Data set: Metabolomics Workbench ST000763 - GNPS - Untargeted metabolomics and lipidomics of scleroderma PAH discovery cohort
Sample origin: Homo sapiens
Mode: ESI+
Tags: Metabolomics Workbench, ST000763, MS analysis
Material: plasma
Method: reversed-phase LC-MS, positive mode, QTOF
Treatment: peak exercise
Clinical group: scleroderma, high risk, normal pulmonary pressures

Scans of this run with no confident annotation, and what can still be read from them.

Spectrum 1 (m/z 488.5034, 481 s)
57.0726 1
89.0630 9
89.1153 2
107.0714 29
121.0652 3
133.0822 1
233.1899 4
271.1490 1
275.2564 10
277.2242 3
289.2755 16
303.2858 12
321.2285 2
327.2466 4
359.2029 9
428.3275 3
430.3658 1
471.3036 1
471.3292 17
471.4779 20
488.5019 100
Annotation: Tentative composition C30H66NO3+. This scan alone may not settle the call.

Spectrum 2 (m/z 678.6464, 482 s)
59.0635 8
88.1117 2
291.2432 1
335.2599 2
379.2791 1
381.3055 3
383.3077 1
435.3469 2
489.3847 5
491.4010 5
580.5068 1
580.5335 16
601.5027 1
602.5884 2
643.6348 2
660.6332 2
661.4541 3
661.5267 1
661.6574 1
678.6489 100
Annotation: Reads as inorganic or metal-containing ion. This scan alone may not settle the call. Estimated probability 0.78.

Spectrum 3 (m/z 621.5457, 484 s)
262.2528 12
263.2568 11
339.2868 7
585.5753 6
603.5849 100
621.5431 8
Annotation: Tentative composition C39H73O5+. Much of the strong signal is not assigned to this ion.

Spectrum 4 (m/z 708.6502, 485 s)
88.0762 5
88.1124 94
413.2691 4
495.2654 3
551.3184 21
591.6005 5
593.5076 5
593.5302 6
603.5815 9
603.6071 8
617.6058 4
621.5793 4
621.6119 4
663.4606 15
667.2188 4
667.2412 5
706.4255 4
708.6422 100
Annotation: By mass alone: 88.1124 C5H14N+, 88.0762 C4H10NO+.

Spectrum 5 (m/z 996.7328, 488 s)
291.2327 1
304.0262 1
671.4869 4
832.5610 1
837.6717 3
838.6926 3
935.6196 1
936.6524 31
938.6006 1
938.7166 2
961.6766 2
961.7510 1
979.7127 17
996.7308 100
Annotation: Likely the lipid Hex2Cer 42:1;O2 (C54H103NO13, [M+Na]+). Another ion of the same compound would help confirm this. Estimated probability 0.72.
Peak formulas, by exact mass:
- 996.7308: C54H103NNaO13+ (precursor)
- 979.7127: C54H100NaO13+

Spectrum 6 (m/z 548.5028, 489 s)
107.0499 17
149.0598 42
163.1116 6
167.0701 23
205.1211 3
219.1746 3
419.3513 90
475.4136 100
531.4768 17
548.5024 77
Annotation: Likely Irganox 1076, CCCCCCCCCCCCCCCCCCOC(=O)CCc1cc(C(C)(C)C)c(O)c(C(C)(C)C)c1 or a close isomer (C35H62O3, [M+NH4]+). Class: Fatty Acyls. Estimated probability 0.87.
Peak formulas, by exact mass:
- 548.5024: C35H66NO3+ (precursor)
- 531.4768: C35H63O3+
- 475.4136: C31H55O3+
- 419.3513: C27H47O3+
- 167.0701: C9H11O3+
- 163.1116: C11H15O+
- 149.0598: C9H9O2+
- 107.0499: C7H7O+
Structure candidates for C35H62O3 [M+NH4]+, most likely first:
- 0.39 Irganox 1076, CCCCCCCCCCCCCCCCCCOC(=O)CCc1cc(C(C)(C)C)c(O)c(C(C)(C)C)c1
- 0.03 octadecyl 3-(2,3-ditert-butyl-4-hydroxyphenyl)propanoate, CCCCCCCCCCCCCCCCCCOC(=O)CCc1ccc(O)c(C(C)(C)C)c1C(C)(C)C
- 0.58 something else

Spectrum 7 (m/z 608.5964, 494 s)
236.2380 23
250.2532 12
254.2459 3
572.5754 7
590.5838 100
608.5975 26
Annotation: Ion formula C39H78NO3+; adduct and structure open.

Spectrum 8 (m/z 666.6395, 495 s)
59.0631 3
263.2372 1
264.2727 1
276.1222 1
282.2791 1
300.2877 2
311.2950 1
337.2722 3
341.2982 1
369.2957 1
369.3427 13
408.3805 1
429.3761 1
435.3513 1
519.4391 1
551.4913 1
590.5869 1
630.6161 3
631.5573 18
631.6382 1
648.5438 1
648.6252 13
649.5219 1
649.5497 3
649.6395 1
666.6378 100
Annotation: Ion formula C42H84NO4+; adduct and structure open. This scan alone may not settle the call.

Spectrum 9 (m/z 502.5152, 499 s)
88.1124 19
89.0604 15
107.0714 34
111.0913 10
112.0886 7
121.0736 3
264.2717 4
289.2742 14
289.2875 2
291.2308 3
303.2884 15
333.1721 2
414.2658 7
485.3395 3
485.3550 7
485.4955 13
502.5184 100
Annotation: Tentative composition C31H68NO3+. Estimated probability 0.62.
Peak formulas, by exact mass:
- 502.5184: C31H68NO3+ (precursor)
- 485.4955: C31H65O3+
- 303.2884: C18H39O3+
- 289.2742: C17H37O3+
- 107.0714: C4H11O3+

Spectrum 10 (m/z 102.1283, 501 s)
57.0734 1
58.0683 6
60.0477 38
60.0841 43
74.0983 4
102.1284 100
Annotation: Tentative composition C6H16N+.

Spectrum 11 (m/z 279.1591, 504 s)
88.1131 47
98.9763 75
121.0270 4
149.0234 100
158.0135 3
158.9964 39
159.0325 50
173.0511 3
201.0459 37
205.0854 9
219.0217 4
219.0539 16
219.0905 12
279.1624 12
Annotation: Likely calcium adduct ion: CaC10H27N2O4+. Estimated probability 0.73.

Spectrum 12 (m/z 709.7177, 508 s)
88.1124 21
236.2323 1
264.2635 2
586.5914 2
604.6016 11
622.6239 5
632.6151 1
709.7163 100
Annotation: By mass alone: 88.1124 C5H14N+. Ranked ion formulas (unconfirmed): C45H93N2O3+ (score 0.22, explains 39%).

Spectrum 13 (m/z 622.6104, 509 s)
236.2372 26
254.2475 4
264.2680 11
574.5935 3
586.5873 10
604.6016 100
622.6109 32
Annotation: A weak lead: Cer 40:1;O2, C40H79NO3, [M+H]+. Estimated probability 0.56.
Peak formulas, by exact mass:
- 622.6109: C40H80NO3+ (precursor)
- 604.6016: C40H78NO2+
- 264.2680: C18H34N+
- 236.2372: C16H30N+

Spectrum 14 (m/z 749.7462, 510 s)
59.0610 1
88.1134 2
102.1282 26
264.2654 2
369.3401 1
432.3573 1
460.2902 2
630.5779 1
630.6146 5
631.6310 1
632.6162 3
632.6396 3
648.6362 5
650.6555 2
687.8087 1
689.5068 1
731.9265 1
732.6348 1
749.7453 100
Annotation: By mass alone: 102.1282 C6H16N+. Ranked ion formulas (unconfirmed): C48H97N2O3+ (score 0.08, explains 29%).

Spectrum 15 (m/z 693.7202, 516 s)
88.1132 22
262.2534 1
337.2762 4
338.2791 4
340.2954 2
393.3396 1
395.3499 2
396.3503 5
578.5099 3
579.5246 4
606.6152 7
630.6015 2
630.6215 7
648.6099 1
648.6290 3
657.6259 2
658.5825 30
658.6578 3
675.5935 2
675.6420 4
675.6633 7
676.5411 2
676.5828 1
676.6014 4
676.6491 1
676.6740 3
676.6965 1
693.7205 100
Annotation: Reads as inorganic or metal-containing ion. This scan alone may not settle the call. Estimated probability 0.78.
